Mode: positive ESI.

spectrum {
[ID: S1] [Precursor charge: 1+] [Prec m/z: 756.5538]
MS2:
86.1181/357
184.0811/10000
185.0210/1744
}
Best ion formula, uncertain: C42H79NO8P+. RT = 19.4 min

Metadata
Organism or sample type: Homo sapiens
Acquired on: Orbitrap Eclipse
Sample: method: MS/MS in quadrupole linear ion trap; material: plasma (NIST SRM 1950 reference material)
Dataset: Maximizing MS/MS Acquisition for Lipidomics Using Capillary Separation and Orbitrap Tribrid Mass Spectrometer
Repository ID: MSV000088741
